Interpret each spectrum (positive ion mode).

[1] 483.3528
* 59.0499   100 (C3H7O+)
* 117.0912   23 (C6H13O2+)
* 101.0600   16 (C5H9O2+)
* 89.0601   9 (C4H9O2+)
* 57.0344   8 (C3H5O+)
* 311.2591   6
* 133.0858   4 (C6H13O3+)
* 184.0735   4
* 374.7619   2
* 115.0754   2
* 71.0862   2
* 57.0706   2
* 175.1323   2
* 95.0861   2
[M+H]+ of C24H50O9; best candidate, uncertain: PPG (8), CC(O)COC(C)COC(C)COC(C)COC(C)COC(C)COC(C)COC(C)CO. Likely class: Organooxygen compounds. Confidence 0.57. tR 17.0 min.
Possible structures for C24H50O9 [M+H]+ (probability): PPG (8), CC(O)COC(C)COC(C)COC(C)COC(C)COC(C)COC(C)COC(C)CO (57%); other (43%)

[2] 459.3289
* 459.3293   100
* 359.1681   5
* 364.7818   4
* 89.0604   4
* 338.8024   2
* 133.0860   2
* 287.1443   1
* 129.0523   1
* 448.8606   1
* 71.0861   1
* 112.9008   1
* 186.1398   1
Best ion formula, uncertain: C23H48NaO7+. tR 17.0 min.

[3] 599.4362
* 59.0499   100 (C3H7O+)
* 66.8890   34
* 101.0600   31 (C5H9O2+)
* 117.0915   18 (C6H13O2+)
* 89.0601   9 (C4H9O2+)
* 57.0342   8 (C3H5O+)
* 202.0638   5
* 55.9862   4
* 86.1195   4
* 424.2871   4
* 111.9626   4
Tentatively CC(O)COC(C)COC(C)COC(C)COC(C)COCC(C)OCC(C)OCC(C)OCC(C)OCC(C)O or a related isomer (C30H62O11, [M+H]+). Likely class: Organooxygen compounds. Confidence 0.52. tR 17.0 min.
Possible structures for C30H62O11 [M+H]+ (probability): PPG (10), CC(O)COC(C)COC(C)COC(C)COC(C)COC(C)COC(C)COC(C)COC(C)COC(C)CO (30%); CC(O)COC(C)COC(C)COC(C)COC(C)COCC(C)OCC(C)OCC(C)OCC(C)OCC(C)O (13%); other (57%)

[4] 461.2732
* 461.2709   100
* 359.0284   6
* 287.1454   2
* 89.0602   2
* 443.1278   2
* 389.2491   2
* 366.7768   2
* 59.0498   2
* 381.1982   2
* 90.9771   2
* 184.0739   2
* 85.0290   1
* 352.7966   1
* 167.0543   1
Best ion formula, uncertain: C21H42NaO9+. A better scan would help confirm this. tR 17.0 min.

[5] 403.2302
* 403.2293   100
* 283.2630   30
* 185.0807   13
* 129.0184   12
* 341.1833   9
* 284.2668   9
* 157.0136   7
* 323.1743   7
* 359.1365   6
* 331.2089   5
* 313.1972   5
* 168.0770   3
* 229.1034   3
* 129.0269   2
By mass alone: 168.0770 C7H10N3O2+, 157.0136 C6H5O5+. Formula: undetermined. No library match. tR 17.0 min.

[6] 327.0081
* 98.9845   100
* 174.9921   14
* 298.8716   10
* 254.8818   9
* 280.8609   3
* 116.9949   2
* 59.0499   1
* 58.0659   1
Best ion formula, uncertain: C9H19Cl3O4P+. Likely class: Organic phosphoric acids and derivatives. Confidence 0.66. tR 17.0 min.
Possible structures for C9H18Cl3O4P [M+H]+ (probability): Tris(1-chloro-2-propyl)phosphate, CC(CCl)OP(=O)(OC(C)CCl)OC(C)CCl (22%); other (78%)

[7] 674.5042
* 59.0499   100 (C3H7O+)
* 89.0601   52 (C4H9O2+)
* 67.0132   31
* 117.0914   30 (C6H13O2+)
* 71.0862   22 (C5H11+)
* 85.1018   22 (C6H13+)
* 57.0706   21 (C4H9+)
* 67.0094   12
* 133.0860   10 (C6H13O3+)
* 456.4689   7
* 597.3289   6
* 239.2023   6
* 547.2141   6
* 551.6434   6
C33H72NO12+; most likely C33H68O12 as [M+NH4]+. No structure assigned. Likely class: Organooxygen compounds. Confidence 0.76. tR 17.0 min.

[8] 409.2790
* 101.0601   100 (C5H9O2+)
* 59.0499   18 (C3H7O+)
* 89.0602   10 (C4H9O2+)
* 71.0862   3
* 315.2227   3
* 395.1770   2
* 69.0706   2
* 315.1513   2
* 86.0964   2
* 57.0705   2
* 283.3533   2
* 265.2520   2
C20H41O8+; most likely C20H40O8 as [M+H]+. No structure assigned. Confidence 0.74. tR 17.0 min.
Possible structures for C20H40O8 [M+H]+ (probability): CC(=O)OCC(C)OCC(C)OCC(C)OCC(C)OCC(C)OCC(C)O (in silico) (5%); CC(=O)OC(C)COC(C)COC(C)COC(C)COC(C)COC(C)CO (in silico) (5%); other (90%)

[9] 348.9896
* 272.9820   100 (C6H13Cl2NaO4P+ (C3H5Cl lost))
* 348.9904   61 (precursor)
* 139.0154   46
* 272.8742   41
* 196.9739   17
* 89.0603   13
* 290.2110   12
* 215.0233   11
* 136.0619   10
* 71.0861   6 (C5H11+)
* 57.0705   5 (C4H9+)
* 59.0498   5 (C3H7O+)
* 210.8726   4
* 69.0706   4
[M+Na]+ of C9H18Cl3O4P; probably Tris(1-chloro-2-propyl)phosphate, CC(CCl)OP(=O)(OC(C)CCl)OC(C)CCl or a near isomer. Likely class: Organic phosphoric acids and derivatives. Confidence 0.81. tR 17.0 min.
Possible structures for C9H18Cl3O4P [M+Na]+ (probability): Tris(1-chloro-2-propyl)phosphate, CC(CCl)OP(=O)(OC(C)CCl)OC(C)CCl (47%); Tris(3-chloropropyl) phosphate, O=P(OCCCCl)(OCCCCl)OCCCCl (9%); Tris(2-chloropropyl) phosphate, CC(Cl)COP(=O)(OCC(C)Cl)OCC(C)Cl (6%); bis(1-chloropropan-2-yl) 2-chloropropyl phosphate, CC(Cl)COP(=O)(OC(C)CCl)OC(C)CCl (5%); other (33%)

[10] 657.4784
* 59.0499   100 (C3H7O+)
* 117.0912   28 (C6H13O2+)
* 89.0602   24 (C4H9O2+)
* 101.0601   22 (C5H9O2+)
* 85.1016   9 (C6H13+)
* 57.0342   7 (C3H5O+)
* 268.2634   7
* 57.0705   6 (C4H9+)
* 87.0449   6 (C4H7O2+)
* 97.0654   5 (C6H9O+)
* 618.4648   5
* 433.4097   5
* 625.6486   4
[M+H]+ of C33H68O12; best candidate, uncertain: PPG (11), CC(O)COC(C)COC(C)COC(C)COC(C)COC(C)COC(C)COC(C)COC(C)COC(C)COC(C)CO. Likely class: Organooxygen compounds. Confidence 0.68. tR 17.0 min.
Possible structures for C33H68O12 [M+H]+ (probability): PPG (11), CC(O)COC(C)COC(C)COC(C)COC(C)COC(C)COC(C)COC(C)COC(C)COC(C)COC(C)CO (68%); other (32%)

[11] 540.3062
* 146.9817   100 (C2H5NaO4P+)
* 481.2327   25 (C23H39NaO7P+ (C3H9N lost))
* 86.0968   23 (C5H12N+)
* 357.2392   18
* 335.2580   17 (C21H35O3+)
* 59.0500   17 (C3H7O+)
* 101.0597   6 (C5H9O2+)
* 177.1635   5 (C13H21+)
* 99.0443   5 (C5H7O2+)
* 325.1151   5
* 117.0911   5 (C6H13O2+)
* 93.0703   5 (C7H9+)
* 243.2108   3
* 81.0705   2
Tentatively the lipid LPC 18:3 (C26H48NO7P, [M+Na]+). Confidence 0.68. tR 17.0 min.

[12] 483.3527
* 59.0499   100 (C3H7O+)
* 117.0913   21 (C6H13O2+)
* 101.0600   19 (C5H9O2+)
* 57.0343   8 (C3H5O+)
* 89.0601   8 (C4H9O2+)
* 311.2582   5
* 133.0858   4
* 99.0809   2
* 57.0706   2
* 115.0753   2
* 157.0837   1
* 60.0533   1
* 374.7610   1
* 71.0863   1
[M+H]+ of C24H50O9; best candidate, uncertain: PPG (8), CC(O)COC(C)COC(C)COC(C)COC(C)COC(C)COC(C)COC(C)CO. Likely class: Organooxygen compounds. Confidence 0.58. tR 17.0 min.
Possible structures for C24H50O9 [M+H]+ (probability): PPG (8), CC(O)COC(C)COC(C)COC(C)COC(C)COC(C)COC(C)COC(C)CO (58%); other (42%)

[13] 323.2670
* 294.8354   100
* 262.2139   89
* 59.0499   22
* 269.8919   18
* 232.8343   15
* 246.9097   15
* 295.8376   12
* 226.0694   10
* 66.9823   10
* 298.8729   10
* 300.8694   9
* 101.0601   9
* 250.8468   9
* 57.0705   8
By mass alone: 101.0601 C5H9O2+, 57.0705 C4H9+. Formula: undetermined. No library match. tR 17.0 min.

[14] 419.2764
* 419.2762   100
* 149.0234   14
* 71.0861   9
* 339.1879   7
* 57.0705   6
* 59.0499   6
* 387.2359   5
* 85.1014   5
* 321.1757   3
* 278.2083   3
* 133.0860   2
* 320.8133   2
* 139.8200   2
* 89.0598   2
By mass alone: 133.0860 C6H13O3+, 89.0598 C4H9O2+, 85.1014 C6H13+, 71.0861 C5H11+, 57.0705 C4H9+. Often a marker: 133.0860 (polyethylene glycol unit); isomers are possible. Formula: undetermined. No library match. tR 17.0 min.

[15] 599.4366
* 59.0499   100 (C3H7O+)
* 117.0912   24 (C6H13O2+)
* 66.8939   21
* 101.0600   19 (C5H9O2+)
* 89.0601   10 (C4H9O2+)
* 57.0343   3
* 411.6689   3
* 336.2251   2
* 139.0155   2
* 528.4385   2
* 71.0861   2
* 157.9509   2
* 90.9921   2
Tentatively CC(O)COC(C)COC(C)COC(C)COC(C)COCC(C)OCC(C)OCC(C)OCC(C)OCC(C)O or a related isomer (C30H62O11, [M+H]+). Likely class: Organooxygen compounds. Confidence 0.52. tR 17.1 min.
Possible structures for C30H62O11 [M+H]+ (probability): PPG (10), CC(O)COC(C)COC(C)COC(C)COC(C)COC(C)COC(C)COC(C)COC(C)COC(C)CO (30%); CC(O)COC(C)COC(C)COC(C)COC(C)COCC(C)OCC(C)OCC(C)OCC(C)OCC(C)O (13%); other (57%)

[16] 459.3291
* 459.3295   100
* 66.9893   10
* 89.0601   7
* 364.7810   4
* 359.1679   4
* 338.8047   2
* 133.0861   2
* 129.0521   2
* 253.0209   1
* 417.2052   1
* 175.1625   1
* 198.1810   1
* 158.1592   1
By mass alone: 133.0861 C6H13O3+, 89.0601 C4H9O2+. Often a marker: 133.0861 (polyethylene glycol unit), 89.0601 (polyethylene glycol unit); isomers are possible. Formula: undetermined. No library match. tR 17.1 min.

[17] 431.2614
* 431.2621   100 (precursor)
* 98.9846   18
* 91.0578   3
* 208.9539   3
* 59.0499   2 (C3H7O+)
* 361.0256   1
* 89.0601   1 (C4H9O2+)
* 354.7979   1
* 315.0969   1
* 210.9502   1
* 81.0706   1
* 390.2347   1
* 268.8920   1
* 185.1110   1
Best ion formula, uncertain: C20H40NaO8+. This ion alone may not settle the call. Confidence 0.81. tR 17.1 min.

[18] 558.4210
* 59.0499   100 (C3H7O+)
* 117.0911   29 (C6H13O2+)
* 104.1070   11
* 175.1326   6 (C9H19O3+)
* 57.0341   4 (C3H5O+)
* 502.2102   4
* 319.1426   4
* 86.0971   4
* 115.0753   3
* 279.2278   3
* 487.4934   3
* 112.9237   2
[M+NH4]+ of C27H56O10; best candidate, uncertain: PPG (9), CC(O)COC(C)COC(C)COC(C)COC(C)COC(C)COC(C)COC(C)COC(C)CO. Likely class: Organooxygen compounds. Confidence 0.56. tR 17.1 min.
Possible structures for C27H56O10 [M+NH4]+ (probability): PPG (9), CC(O)COC(C)COC(C)COC(C)COC(C)COC(C)COC(C)COC(C)COC(C)CO (56%); other (44%)

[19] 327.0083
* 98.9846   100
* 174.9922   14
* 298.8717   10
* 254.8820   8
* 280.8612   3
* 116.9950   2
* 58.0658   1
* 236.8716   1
Best ion formula, uncertain: C9H19Cl3O4P+. tR 17.1 min.

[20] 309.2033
* 309.2034   100 (precursor)
* 59.0499   66 (C3H7O+)
* 117.0912   11 (C6H13O2+)
* 181.0856   7
* 221.1504   6
* 57.0343   6 (C3H5O+)
* 111.0418   5 (C4H8NaO2+)
* 294.8367   5
* 107.0494   3 (C7H7O+)
* 111.1170   3 (C8H15+)
* 81.0702   3
* 149.0594   3
* 69.0704   2
* 95.0857   2
[M+Na]+ of C16H30O4; best candidate, uncertain: 2,2,4-Trimethyl-1,3-pentadienol diisobutyrate, CC(C)C(=O)OCC(C)(C)C(OC(=O)C(C)C)C(C)C. Confidence 0.52. tR 17.1 min.
Possible structures for C16H30O4 [M+Na]+ (probability): 2,2,4-Trimethyl-1,3-pentadienol diisobutyrate, CC(C)C(=O)OCC(C)(C)C(OC(=O)C(C)C)C(C)C (52%); other (48%)

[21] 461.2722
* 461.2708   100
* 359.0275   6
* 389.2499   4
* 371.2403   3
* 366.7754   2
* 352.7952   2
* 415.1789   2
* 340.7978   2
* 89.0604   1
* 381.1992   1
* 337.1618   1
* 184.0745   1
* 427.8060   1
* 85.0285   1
Best ion formula, uncertain: C21H42NaO9+. A better scan would help confirm this. tR 17.1 min.

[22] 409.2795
* 101.0601   100 (C5H9O2+)
* 59.0499   16 (C3H7O+)
* 315.2213   7
* 340.7995   4
* 89.0601   3
* 270.8913   3
* 71.0861   3
* 239.9715   3
* 395.1776   3
* 57.0707   2
* 57.0342   2
* 99.0441   2
* 80.0499   2
* 230.8169   2
C20H41O8+; most likely C20H40O8 as [M+H]+. No structure assigned. Confidence 0.74. tR 17.1 min.
Possible structures for C20H40O8 [M+H]+ (probability): CC(=O)OCC(C)OCC(C)OCC(C)OCC(C)OCC(C)OCC(C)O (in silico) (5%); CC(=O)OC(C)COC(C)COC(C)COC(C)COC(C)COC(C)CO (in silico) (5%); other (90%)

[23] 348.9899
* 272.9819   100 (C6H13Cl2NaO4P+ (C3H5Cl lost))
* 348.9901   72 (precursor)
* 139.0153   47
* 272.8731   34
* 196.9742   18
* 57.0706   15 (C4H9+)
* 290.2137   12
* 89.0600   7
* 136.0616   7
* 97.0290   6
* 59.0499   4 (C3H7O+)
* 274.8726   4
* 210.8722   4
* 71.0862   4 (C5H11+)
[M+Na]+ of C9H18Cl3O4P; probably Tris(1-chloro-2-propyl)phosphate, CC(CCl)OP(=O)(OC(C)CCl)OC(C)CCl or a near isomer. Likely class: Organic phosphoric acids and derivatives. Confidence 0.80. tR 17.1 min.
Possible structures for C9H18Cl3O4P [M+Na]+ (probability): Tris(1-chloro-2-propyl)phosphate, CC(CCl)OP(=O)(OC(C)CCl)OC(C)CCl (47%); Tris(3-chloropropyl) phosphate, O=P(OCCCCl)(OCCCCl)OCCCCl (9%); Tris(2-chloropropyl) phosphate, CC(Cl)COP(=O)(OCC(C)Cl)OCC(C)Cl (6%); bis(1-chloropropan-2-yl) 2-chloropropyl phosphate, CC(Cl)COP(=O)(OC(C)CCl)OC(C)CCl (5%); other (33%)

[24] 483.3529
* 59.0499   100 (C3H7O+)
* 117.0913   21 (C6H13O2+)
* 101.0601   19 (C5H9O2+)
* 57.0343   10 (C3H5O+)
* 89.0602   6 (C4H9O2+)
* 311.2593   5
* 115.0755   4 (C6H11O2+)
* 133.0858   3
* 104.1078   2
* 175.1326   2
* 69.0705   1
* 157.0827   1
* 99.0812   1
* 71.0860   1
[M+H]+ of C24H50O9; best candidate, uncertain: PPG (8), CC(O)COC(C)COC(C)COC(C)COC(C)COC(C)COC(C)COC(C)CO. Likely class: Organooxygen compounds. Confidence 0.58. tR 17.1 min.
Possible structures for C24H50O9 [M+H]+ (probability): PPG (8), CC(O)COC(C)COC(C)COC(C)COC(C)COC(C)COC(C)COC(C)CO (58%); other (42%)

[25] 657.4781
* 59.0499   100 (C3H7O+)
* 89.0602   28 (C4H9O2+)
* 117.0911   22 (C6H13O2+)
* 101.0601   19 (C5H9O2+)
* 268.2630   13
* 71.0861   7 (C5H11+)
* 57.0342   7 (C3H5O+)
* 85.1016   6 (C6H13+)
* 57.0706   6 (C4H9+)
* 73.0655   6 (C4H9O+)
* 87.0447   5 (C4H7O2+)
* 221.1371   4
* 510.7694   3
* 208.0380   3
[M+H]+ of C33H68O12; best candidate, uncertain: PPG (11), CC(O)COC(C)COC(C)COC(C)COC(C)COC(C)COC(C)COC(C)COC(C)COC(C)COC(C)CO. Likely class: Organooxygen compounds. Confidence 0.68. tR 17.1 min.
Possible structures for C33H68O12 [M+H]+ (probability): PPG (11), CC(O)COC(C)COC(C)COC(C)COC(C)COC(C)COC(C)COC(C)COC(C)COC(C)COC(C)CO (68%); other (32%)

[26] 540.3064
* 146.9816   100 (C2H5NaO4P+)
* 59.0499   50 (C3H7O+)
* 481.2314   34
* 86.0970   25 (C5H12N+)
* 335.2582   16 (C21H35O3+)
* 357.2398   15 (C21H34NaO3+)
* 101.0599   14 (C5H9O2+)
* 104.1072   12 (C5H14NO+)
* 99.0444   11 (C5H7O2+)
* 117.0912   10 (C6H13O2+)
* 177.1636   5 (C13H21+)
* 57.0341   4 (C3H5O+)
* 89.0599   4
* 482.2412   3
Tentatively the lipid LPC 18:3 (C26H48NO7P, [M+Na]+). Confidence 0.68. tR 17.2 min.

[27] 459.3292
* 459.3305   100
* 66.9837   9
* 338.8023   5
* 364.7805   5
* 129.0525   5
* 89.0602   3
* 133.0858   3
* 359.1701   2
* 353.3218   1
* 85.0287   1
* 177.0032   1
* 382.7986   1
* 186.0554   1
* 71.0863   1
By mass alone: 133.0858 C6H13O3+, 89.0602 C4H9O2+, 85.0287 C4H5O2+. Often a marker: 133.0858 (polyethylene glycol unit), 89.0602 (polyethylene glycol unit); isomers are possible. Formula: undetermined. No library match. tR 17.2 min.

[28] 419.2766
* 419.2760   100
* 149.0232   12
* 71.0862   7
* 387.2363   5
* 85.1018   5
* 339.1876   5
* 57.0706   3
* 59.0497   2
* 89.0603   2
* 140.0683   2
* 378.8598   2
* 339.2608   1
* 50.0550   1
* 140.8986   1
By mass alone: 149.0232 C8H5O3+, 89.0603 C4H9O2+, 85.1018 C6H13+, 71.0862 C5H11+, 59.0497 C3H7O+. Often a marker: 149.0232 (phthalate); isomers are possible. Formula: undetermined. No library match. tR 17.2 min.

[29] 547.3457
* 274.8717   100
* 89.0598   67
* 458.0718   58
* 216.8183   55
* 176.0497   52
Best ion formula, uncertain: C26H52NaO10+. This ion alone may not settle the call. tR 17.2 min.

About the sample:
Organism: Bathymodiolus childressi
Acquired on: Q Exactive
Preparation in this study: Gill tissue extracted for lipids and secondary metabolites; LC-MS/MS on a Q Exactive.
Material: gill tissue
Study: Bathymodiolus comp
Keywords: metabolomics
Accession: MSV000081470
